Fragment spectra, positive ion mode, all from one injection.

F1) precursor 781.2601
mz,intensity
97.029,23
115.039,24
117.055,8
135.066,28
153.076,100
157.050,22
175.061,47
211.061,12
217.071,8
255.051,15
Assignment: Ion formula probably C29H49O24+. Retention 0.4 min.
Peaks:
- 255.051 C11H11O7+
- 217.071 C9H13O6+
- 211.061 C10H11O5+
- 175.061 C7H11O5+
- 157.050 C7H9O4+
- 153.076 C5H13O5+
- 135.066 C5H11O4+
- 117.055 C5H9O3+
- 115.039 C5H7O3+
- 97.029 C5H5O2+

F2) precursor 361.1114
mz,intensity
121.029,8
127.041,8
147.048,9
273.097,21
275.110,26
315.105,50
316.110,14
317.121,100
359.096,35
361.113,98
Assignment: Ion formula probably C13H22NaO10+. Retention 0.8 min.
Peaks:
- 361.113 precursor
- 317.121 C12H22NaO8+ (CO2 lost)
- 315.105 C12H20NaO8+ (CH2O2 lost)
- 275.110 C10H20NaO7+ (C3H2O3 lost)
- 121.029 C7H5O2+

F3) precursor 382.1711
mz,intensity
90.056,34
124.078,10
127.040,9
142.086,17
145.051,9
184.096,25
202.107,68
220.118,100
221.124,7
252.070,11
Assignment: [M+H]+ of C15H27NO10; a weak lead is CC(C)(COC1OC(CO)C(O)C(O)C1O)C(O)C(=O)NCCC(=O)O or something close to it. Class: Fatty Acyls. Retention 0.8 min.
Peaks:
- 220.118 C9H18NO5+
- 202.107 C9H16NO4+
- 184.096 C9H14NO3+
- 145.051 C6H9O4+
- 142.086 C7H12NO2+
- 127.040 C6H7O3+
- 90.056 C3H8NO2+
Chance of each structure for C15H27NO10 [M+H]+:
- 0.24 CC(C)(COC1OC(CO)C(O)C(O)C1O)C(O)C(=O)NCCC(=O)O
- 0.76 something else

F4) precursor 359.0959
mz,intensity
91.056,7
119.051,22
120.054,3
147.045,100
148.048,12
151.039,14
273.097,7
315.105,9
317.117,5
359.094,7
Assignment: Ion formula probably C15H19O10+. A better scan would help confirm this. Retention 0.9 min.
Peaks:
- 273.097 C12H17O7+ (C3H2O3 lost)
- 151.039 C8H7O3+
- 147.045 C9H7O2+
- 119.051 C8H7O+
Chance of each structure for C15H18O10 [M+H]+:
- 0.07 O=C(C=Cc1ccc(O)c(O)c1)OC(C(=O)O)C(O)C(O)C(O)CO (in silico)
- 0.06 O=C(C=Cc1ccc(O)c(O)c1)OC(=O)C(O)C(O)C(O)C(O)CO
- 0.04 O=C(C=Cc1ccc(O)c(O)c1)OCC(O)C(O)C(O)C(O)C(=O)O (in silico)
- 0.83 something else

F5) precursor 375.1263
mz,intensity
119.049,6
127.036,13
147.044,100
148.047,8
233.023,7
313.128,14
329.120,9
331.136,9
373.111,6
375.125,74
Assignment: C14H24NaO10+; most likely C14H24O10 as [M+Na]+. No structure assigned. A better scan would help confirm this. Retention 1.3 min.
Peaks:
- 375.125 precursor
- 331.136 C13H24NaO8+ (CO2 lost)
- 329.120 C13H22NaO8+ (CH2O2 lost)
- 313.128 C13H22NaO7+ (CH2O3 lost)
- 147.044 C9H7O2+
- 127.036 C4H8NaO3+
- 119.049 C8H7O+
Chance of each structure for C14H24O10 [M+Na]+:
- 0.23 CCOC1OC(COC(=O)CC(C)(O)CC(=O)O)C(O)C(O)C1O
- 0.07 CCOC1OC(CO)C(OC(=O)CC(C)(O)CC(=O)O)C(O)C1O
- 0.70 something else

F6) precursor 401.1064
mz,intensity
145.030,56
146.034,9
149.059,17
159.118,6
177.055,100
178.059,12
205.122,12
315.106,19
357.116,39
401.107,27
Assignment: Mass differences fit CO2 to 357.116, C3H2O3 to 315.106. Candidate ion formulas, none certain: C15H22NaO11+ 0.53. The first would be C15H22O11 as [M+Na]+. If C15H22NaO11+: fragments: 357.116 C14H22NaO9+, 177.055 C10H9O3+, 159.118 C12H15+, 149.059 C7H10NaO2+, 145.030 C9H5O2+. Retention 1.7 min.

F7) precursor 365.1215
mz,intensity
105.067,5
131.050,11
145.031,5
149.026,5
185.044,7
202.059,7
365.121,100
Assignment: [M+Na]+ of C16H22O8; probably coniferin, COc1cc(C=CCO)ccc1OC1OC(CO)C(O)C(O)C1O or a near isomer. A better scan would help confirm this. Retention 2.0 min.
Peaks:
- 365.121 precursor
- 131.050 C9H7O+
Chance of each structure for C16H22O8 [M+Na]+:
- 0.40 coniferin, COc1cc(C=CCO)ccc1OC1OC(CO)C(O)C(O)C1O
- 0.09 COc1ccc(C=CCO)cc1OC1OC(CO)C(O)C(O)C1O
- 0.07 CC=Cc1cc(O)c(OC)c(OC2OC(CO)C(O)C(O)C2O)c1
- 0.44 something else

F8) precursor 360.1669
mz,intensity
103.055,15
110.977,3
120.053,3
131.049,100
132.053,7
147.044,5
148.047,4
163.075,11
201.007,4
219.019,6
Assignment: [M+NH4]+ of C16H22O8; probably coniferin, COc1cc(C=CCO)ccc1OC1OC(CO)C(O)C(O)C1O or a near isomer. Retention 2.0 min.
Peaks:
- 163.075 C10H11O2+
- 147.044 C9H7O2+
- 131.049 C9H7O+
- 103.055 C8H7+
Chance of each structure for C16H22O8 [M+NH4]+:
- 0.38 coniferin, COc1cc(C=CCO)ccc1OC1OC(CO)C(O)C(O)C1O
- 0.08 COc1cc(C=CCOC2OC(CO)C(O)C(O)C2O)ccc1O
- 0.54 something else

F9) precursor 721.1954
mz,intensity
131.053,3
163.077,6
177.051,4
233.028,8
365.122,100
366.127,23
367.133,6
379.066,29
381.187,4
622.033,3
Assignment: Candidate ion formulas, none certain: C28H37N2O20+ 0.08. Retention 2.0 min.

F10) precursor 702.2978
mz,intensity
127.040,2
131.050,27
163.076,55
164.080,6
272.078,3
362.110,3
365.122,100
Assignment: [2M+NH4]+ of C16H22O8; a weak lead is coniferin, COc1cc(C=CCO)ccc1OC1OC(CO)C(O)C(O)C1O or something close to it. This ion alone may not settle the call. Retention 2.1 min.
Peaks:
- 163.076 C10H11O2+
- 131.050 C9H7O+

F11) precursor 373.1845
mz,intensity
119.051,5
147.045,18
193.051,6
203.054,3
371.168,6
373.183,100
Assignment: C16H30NaO8+; most likely C16H30O8 as [M+Na]+. No structure assigned. Class: Fatty Acyls. A better scan would help confirm this. Retention 2.7 min.
Peaks:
- 373.183 precursor
- 203.054 C6H12NaO6+
- 193.051 C10H9O4+
- 147.045 C9H7O2+
- 119.051 C8H7O+

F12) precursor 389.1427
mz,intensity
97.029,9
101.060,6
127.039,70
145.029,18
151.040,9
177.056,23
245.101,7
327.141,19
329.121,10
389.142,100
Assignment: Ion formula probably C15H26NaO10+. A better scan would help confirm this. Retention 2.8 min.
Peaks:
- 389.142 precursor
- 329.121 C13H22NaO8+ (C2H4O2 lost)
- 327.141 C14H24NaO7+ (CH2O3 lost)
- 245.101 C9H18NaO6+
- 177.056 C10H9O3+
- 151.040 C8H7O3+
- 145.029 C9H5O2+
- 127.039 C6H7O3+
- 101.060 C5H9O2+
- 97.029 C5H5O2+

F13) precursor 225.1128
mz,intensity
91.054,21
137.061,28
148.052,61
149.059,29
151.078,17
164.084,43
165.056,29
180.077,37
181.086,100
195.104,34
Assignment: C12H17O4+; most likely C12H16O4 as [M+H]+. No structure assigned. Retention 2.9 min.
Peaks:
- 181.086 C10H13O3+ (C2H4O lost)
- 165.056 C9H9O3+ (C3H8O lost)
- 137.061 C8H9O2+ (C4H8O2 lost)
- 91.054 C7H7+
Chance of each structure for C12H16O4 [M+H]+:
- 0.13 3-(3,4,5-trimethoxyphenyl)propanal, COc1cc(CCC=O)cc(OC)c1OC
- 0.87 something else

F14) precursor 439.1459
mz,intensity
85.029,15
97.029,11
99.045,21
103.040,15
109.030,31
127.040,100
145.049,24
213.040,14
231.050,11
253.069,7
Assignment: C17H27O13+; most likely C17H26O13 as [M+H]+. No structure assigned. Class: Saccharolipids. Retention 2.9 min.
Peaks:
- 231.050 C9H11O7+
- 213.040 C9H9O6+
- 145.049 C6H9O4+
- 127.040 C6H7O3+
- 109.030 C6H5O2+
- 103.040 C4H7O3+
- 99.045 C5H7O2+
- 97.029 C5H5O2+
- 85.029 C4H5O2+

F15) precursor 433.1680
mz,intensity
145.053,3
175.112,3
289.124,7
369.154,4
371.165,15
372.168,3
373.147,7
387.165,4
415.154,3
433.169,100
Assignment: The ion is C17H30NaO11+. This ion alone may not settle the call. Retention 3.0 min.

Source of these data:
Source given for the study: food metagenome
Instrument: maXis
Material: food and beverage
Method: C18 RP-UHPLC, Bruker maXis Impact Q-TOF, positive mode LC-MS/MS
Extract: ethanol
Project: Global Foodomics dataset 3500
